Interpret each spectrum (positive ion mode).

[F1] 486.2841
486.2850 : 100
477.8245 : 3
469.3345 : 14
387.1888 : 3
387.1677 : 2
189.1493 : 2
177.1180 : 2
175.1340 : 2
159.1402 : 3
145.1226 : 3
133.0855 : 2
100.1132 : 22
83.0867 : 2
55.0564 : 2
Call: Fragments with one fitting formula: 100.1132 C6H14N+, 83.0867 C6H11+. Formula: undetermined. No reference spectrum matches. Elutes at 0.6 min.

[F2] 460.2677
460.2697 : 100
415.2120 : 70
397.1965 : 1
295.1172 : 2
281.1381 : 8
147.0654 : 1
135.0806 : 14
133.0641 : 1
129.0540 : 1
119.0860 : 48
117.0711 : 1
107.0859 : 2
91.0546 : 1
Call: Tentative composition C26H38NO6+. Elutes at 0.6 min.
Peak assignments: 119.0860 C9H11+; 135.0806 C9H11O+; 281.1381 C15H21O5+; 415.2120 C24H31O6+; 460.2697 precursor

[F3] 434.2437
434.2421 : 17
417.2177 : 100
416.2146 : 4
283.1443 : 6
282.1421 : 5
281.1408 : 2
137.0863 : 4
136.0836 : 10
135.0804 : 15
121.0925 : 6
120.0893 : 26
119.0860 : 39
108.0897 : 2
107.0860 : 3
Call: Losses from the precursor: NH3 to 417.2177. Ranked ion formulas (unconfirmed): C26H32N3O3+ (82% of fragment height). The first would be C26H31N3O3 as [M+H]+. Assuming C26H32N3O3+: main product ions: 417.2177 C26H29N2O3+, 283.1443 C17H19N2O2+, 135.0804 C9H11O+, 119.0860 C9H11+. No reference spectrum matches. Elutes at 0.6 min.

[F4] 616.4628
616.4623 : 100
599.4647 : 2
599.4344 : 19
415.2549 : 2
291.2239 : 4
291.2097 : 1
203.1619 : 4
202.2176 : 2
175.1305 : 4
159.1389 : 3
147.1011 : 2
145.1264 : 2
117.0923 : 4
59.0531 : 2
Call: Fragments with one fitting formula: 159.1389 C9H19O2+, 117.0923 C6H13O2+. Formula: undetermined. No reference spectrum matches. Elutes at 0.7 min.

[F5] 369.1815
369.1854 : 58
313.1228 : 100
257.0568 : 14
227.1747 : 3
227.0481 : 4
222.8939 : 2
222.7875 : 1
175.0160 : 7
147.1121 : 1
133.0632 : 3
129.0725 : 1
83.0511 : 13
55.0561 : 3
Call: Losses from the precursor: C4H8 to 313.1228. Ranked ion formulas (unconfirmed): C19H30O5P+ (58% of fragment height); C24H26NaO2+ (63% of fragment height). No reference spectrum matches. Elutes at 0.8 min.

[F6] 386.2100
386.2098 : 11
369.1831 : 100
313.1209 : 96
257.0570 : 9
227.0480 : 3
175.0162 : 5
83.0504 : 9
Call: Tentative composition C19H33NO5P+. Elutes at 0.8 min.
Peak assignments: 83.0504 C5H7O+; 175.0162 C6H8O4P+; 257.0570 C11H14O5P+; 313.1209 C15H22O5P+; 369.1831 C19H30O5P+; 386.2098 precursor

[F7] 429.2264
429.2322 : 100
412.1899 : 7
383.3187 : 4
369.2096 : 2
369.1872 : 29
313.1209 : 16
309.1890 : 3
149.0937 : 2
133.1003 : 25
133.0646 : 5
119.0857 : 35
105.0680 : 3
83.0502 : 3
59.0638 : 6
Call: Fragments with one fitting formula: 119.0857 C9H11+, 83.0502 C5H7O+. Formula: undetermined. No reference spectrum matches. Elutes at 0.9 min.

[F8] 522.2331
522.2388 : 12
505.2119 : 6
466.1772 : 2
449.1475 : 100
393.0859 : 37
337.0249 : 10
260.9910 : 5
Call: Ranked ion formulas (unconfirmed): C23H40NO10S+ (100% of fragment height). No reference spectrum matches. Elutes at 0.9 min.

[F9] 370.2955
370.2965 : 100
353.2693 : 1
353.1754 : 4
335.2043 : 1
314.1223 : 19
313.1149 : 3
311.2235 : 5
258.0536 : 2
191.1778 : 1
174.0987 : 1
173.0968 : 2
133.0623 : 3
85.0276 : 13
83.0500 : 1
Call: Composition C21H40NO4+; not identified further. Elutes at 0.9 min.

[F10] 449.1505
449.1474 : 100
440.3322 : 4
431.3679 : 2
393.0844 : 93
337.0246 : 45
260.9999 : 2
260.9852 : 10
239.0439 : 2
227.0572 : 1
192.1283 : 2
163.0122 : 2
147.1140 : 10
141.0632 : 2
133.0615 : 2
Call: Tentative composition C19H31O8P2+. This scan alone may not settle the call. Elutes at 1.0 min.

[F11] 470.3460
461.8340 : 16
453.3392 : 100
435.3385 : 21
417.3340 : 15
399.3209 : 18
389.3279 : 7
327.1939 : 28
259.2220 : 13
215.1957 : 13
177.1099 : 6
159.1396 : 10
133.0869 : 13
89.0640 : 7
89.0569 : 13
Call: Fragments with one fitting formula: 133.0869 C6H13O3+. Formula: undetermined. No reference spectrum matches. Elutes at 1.0 min.

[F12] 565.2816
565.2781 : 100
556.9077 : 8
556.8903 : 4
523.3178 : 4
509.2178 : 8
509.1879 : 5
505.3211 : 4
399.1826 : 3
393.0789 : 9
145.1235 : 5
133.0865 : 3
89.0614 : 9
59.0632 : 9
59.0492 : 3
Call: Fragments with one fitting formula: 145.1235 C8H17O2+, 59.0492 C3H7O+. Formula: undetermined. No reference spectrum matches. Elutes at 1.0 min.

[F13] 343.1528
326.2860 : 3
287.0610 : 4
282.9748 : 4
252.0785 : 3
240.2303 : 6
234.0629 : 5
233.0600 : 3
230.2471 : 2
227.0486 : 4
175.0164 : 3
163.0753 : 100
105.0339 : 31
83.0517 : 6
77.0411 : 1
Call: [M+H]+ of C20H22O5; best candidate, uncertain: Di(propylene glycol) dibenzoate, CC(COCC(C)OC(=O)c1ccccc1)OC(=O)c1ccccc1. Class: Benzene and substituted derivatives. Elutes at 1.0 min.
Peak assignments: 105.0339 C7H5O+; 163.0753 C10H11O2+
Chance of each structure for C20H22O5 [M+H]+: Di(propylene glycol) dibenzoate, CC(COCC(C)OC(=O)c1ccccc1)OC(=O)c1ccccc1 0.67; 2-(2-benzoyloxypropoxy)propyl benzoate, CC(COC(=O)c1ccccc1)OCC(C)OC(=O)c1ccccc1 0.09; 3-(3-benzoyloxypropoxy)propyl benzoate, O=C(OCCCOCCCOC(=O)c1ccccc1)c1ccccc1 0.08; 2-(1-benzoyloxypropan-2-yloxy)propyl benzoate, CC(COC(=O)c1ccccc1)OC(C)COC(=O)c1ccccc1 0.08; something else 0.08

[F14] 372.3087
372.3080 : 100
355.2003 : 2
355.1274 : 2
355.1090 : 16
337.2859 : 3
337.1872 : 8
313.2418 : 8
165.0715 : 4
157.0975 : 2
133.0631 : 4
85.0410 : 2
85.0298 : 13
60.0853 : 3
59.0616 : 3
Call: Fragments with one fitting formula: 165.0715 C13H9+, 85.0410 C3H5N2O+, 59.0616 C2H7N2+. Formula: undetermined. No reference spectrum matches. Elutes at 1.1 min.

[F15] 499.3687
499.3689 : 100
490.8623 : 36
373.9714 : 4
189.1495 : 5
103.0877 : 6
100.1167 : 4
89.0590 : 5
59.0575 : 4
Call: Fragments with one fitting formula: 103.0877 C4H11N2O+, 89.0590 C4H9O2+. Formula: undetermined. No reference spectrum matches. Elutes at 1.1 min.

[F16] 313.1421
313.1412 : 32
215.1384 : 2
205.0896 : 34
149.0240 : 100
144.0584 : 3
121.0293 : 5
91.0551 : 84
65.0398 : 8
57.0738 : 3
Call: [M+H]+ of C19H20O4; probably Benzyl butyl phthalate, CCCCOC(=O)c1ccccc1C(=O)OCc1ccccc1 or a near isomer. Class: Benzene and substituted derivatives. Elutes at 1.1 min.
Peak assignments: 65.0398 C5H5+; 91.0551 C7H7+; 121.0293 C7H5O2+; 149.0240 C8H5O3+; 313.1412 precursor
Chance of each structure for C19H20O4 [M+H]+: Benzyl butyl phthalate, CCCCOC(=O)c1ccccc1C(=O)OCc1ccccc1 0.48; something else 0.52

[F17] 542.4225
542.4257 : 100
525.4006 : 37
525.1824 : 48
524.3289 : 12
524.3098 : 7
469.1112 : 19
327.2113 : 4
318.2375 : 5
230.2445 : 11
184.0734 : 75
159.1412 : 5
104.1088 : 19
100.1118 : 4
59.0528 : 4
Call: Losses from the precursor: NH3 to 525.4006. Fragments with one fitting formula: 100.1118 C6H14N+. Formula: undetermined. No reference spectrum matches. Elutes at 1.1 min.

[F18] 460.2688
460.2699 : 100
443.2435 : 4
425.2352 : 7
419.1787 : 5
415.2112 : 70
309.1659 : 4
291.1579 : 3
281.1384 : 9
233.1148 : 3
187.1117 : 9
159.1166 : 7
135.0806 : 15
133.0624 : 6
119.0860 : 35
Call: Tentative composition C26H38NO6+. Elutes at 1.2 min.
Peak assignments: 119.0860 C9H11+; 135.0806 C9H11O+; 159.1166 C12H15+; 187.1117 C13H15O+; 281.1384 C15H21O5+; 291.1579 C17H23O4+; 415.2112 C24H31O6+; 425.2352 C26H33O5+; 443.2435 C26H35O6+; 460.2699 precursor

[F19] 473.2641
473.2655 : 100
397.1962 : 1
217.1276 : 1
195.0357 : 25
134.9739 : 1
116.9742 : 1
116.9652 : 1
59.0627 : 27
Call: Tentative composition C22H43NaO7P+. This ion alone may not settle the call. Elutes at 1.2 min.

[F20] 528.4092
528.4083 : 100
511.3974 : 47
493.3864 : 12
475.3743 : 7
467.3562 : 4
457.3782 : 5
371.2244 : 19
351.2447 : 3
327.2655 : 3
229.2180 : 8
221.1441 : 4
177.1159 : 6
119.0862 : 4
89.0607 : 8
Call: Composition C26H58NO9+; not identified further. This scan alone may not settle the call. Elutes at 1.2 min.

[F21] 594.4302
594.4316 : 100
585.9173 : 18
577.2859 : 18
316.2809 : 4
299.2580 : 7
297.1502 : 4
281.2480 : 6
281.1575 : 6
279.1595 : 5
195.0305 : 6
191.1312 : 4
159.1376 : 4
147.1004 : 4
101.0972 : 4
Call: Fragments with one fitting formula: 101.0972 C6H13O+. Formula: undetermined. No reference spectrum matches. Elutes at 1.2 min.

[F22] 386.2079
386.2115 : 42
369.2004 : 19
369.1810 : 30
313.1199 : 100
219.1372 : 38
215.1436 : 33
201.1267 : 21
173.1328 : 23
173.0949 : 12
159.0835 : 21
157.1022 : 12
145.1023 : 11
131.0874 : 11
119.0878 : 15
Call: Fragments with one fitting formula: 173.1328 C13H17+, 157.1022 C12H13+, 145.1023 C11H13+. Ranked ion formulas (unconfirmed): C21H28N3O4+ (74% of fragment height). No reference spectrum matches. Elutes at 1.2 min.

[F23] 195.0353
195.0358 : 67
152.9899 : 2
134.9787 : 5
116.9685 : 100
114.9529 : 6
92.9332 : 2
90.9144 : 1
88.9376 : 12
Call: Reads as inorganic or metal-containing ion. Elutes at 1.2 min.

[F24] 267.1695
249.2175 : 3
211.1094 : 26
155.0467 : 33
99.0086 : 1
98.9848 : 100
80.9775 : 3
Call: Losses from the precursor: C4H8 to 211.1094. Ranked ion formulas (unconfirmed): C14H28KO2+ (81% of fragment height). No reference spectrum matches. Elutes at 1.2 min.

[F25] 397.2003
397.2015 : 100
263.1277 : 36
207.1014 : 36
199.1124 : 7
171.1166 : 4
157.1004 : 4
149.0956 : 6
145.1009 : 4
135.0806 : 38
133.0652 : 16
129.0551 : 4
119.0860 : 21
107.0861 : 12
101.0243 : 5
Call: Tentative composition C24H29O5+. Elutes at 1.2 min.
Peak assignments: 101.0243 C4H5O3+; 107.0861 C8H11+; 119.0860 C9H11+; 129.0551 C6H9O3+; 133.0652 C9H9O+; 135.0806 C9H11O+; 145.1009 C11H13+; 149.0956 C10H13O+; 171.1166 C13H15+; 199.1124 C14H15O+; 207.1014 C12H15O3+; 263.1277 C15H19O4+; 397.2015 precursor
Chance of each structure for C24H30O6 [M+H-H2O]+: Dimethyldibenzylidene sorbitol, Cc1ccc(C2OC3COC(c4ccc(C)c(C)c4)OC3C(C(O)CO)O2)cc1C 0.10; Cc1cc(C)cc(C2OC3COC(c4cc(C)cc(C)c4)OC3C(C(O)CO)O2)c1 0.03; something else 0.87

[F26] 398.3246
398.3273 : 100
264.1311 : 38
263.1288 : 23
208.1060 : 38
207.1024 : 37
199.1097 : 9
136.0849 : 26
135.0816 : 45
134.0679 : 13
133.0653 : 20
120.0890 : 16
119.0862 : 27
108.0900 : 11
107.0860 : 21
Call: Tentative composition C23H44NO4+. Elutes at 1.2 min.

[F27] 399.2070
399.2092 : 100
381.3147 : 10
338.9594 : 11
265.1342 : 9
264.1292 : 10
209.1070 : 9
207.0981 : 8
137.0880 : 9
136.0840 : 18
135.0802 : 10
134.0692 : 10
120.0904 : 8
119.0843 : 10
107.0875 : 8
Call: Formula: undetermined. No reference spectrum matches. Elutes at 1.2 min.

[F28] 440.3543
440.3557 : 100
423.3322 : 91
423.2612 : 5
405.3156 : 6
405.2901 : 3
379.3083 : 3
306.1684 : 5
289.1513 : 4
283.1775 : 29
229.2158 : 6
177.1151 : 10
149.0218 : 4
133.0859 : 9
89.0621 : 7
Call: Tentatively CCCCCCCCCCOCCOCCOCCOCCOCCOCCO or a related isomer (C22H46O7, [M+NH4]+). Class: Organooxygen compounds. Elutes at 1.3 min.
Peak assignments: 133.0859 C6H13O3+; 177.1151 C11H15NO+•; 229.2158 C14H29O2+; 283.1775 C12H27O7+; 423.3322 C22H47O7+; 440.3557 precursor
Chance of each structure for C22H46O7 [M+NH4]+: CCCCCCCCCCOCCOCCOCCOCCOCCOCCO 0.59; CC(C)CCCCCCCOCCOCCOCCOCCOCCOCCO 0.05; CCCCCC(CCC)COCCOCCOCCOCCOCCOCCO 0.03; something else 0.33

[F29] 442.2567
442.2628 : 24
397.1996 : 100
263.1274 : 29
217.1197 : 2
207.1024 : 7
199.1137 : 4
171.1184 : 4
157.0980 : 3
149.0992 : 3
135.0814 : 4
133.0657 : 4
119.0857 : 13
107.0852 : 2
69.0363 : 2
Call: Losses from the precursor: C2H7N to 397.1996. Ranked ion formulas (unconfirmed): C26H36NO5+ (79% of fragment height). Assuming C26H36NO5+: main product ions: 397.1996 C24H29O5+, 263.1274 C15H19O4+, 207.1024 C12H15O3+, 199.1137 C14H15O+, 171.1184 C13H15+, 135.0814 C9H11O+, 119.0857 C9H11+. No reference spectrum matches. Elutes at 1.3 min.

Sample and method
Sample origin: Homo sapiens
Treatment: aromatase inhibitor therapy
Time: 3 months
Material: serum
Clinical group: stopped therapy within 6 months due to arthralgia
Method: positive mode
Study: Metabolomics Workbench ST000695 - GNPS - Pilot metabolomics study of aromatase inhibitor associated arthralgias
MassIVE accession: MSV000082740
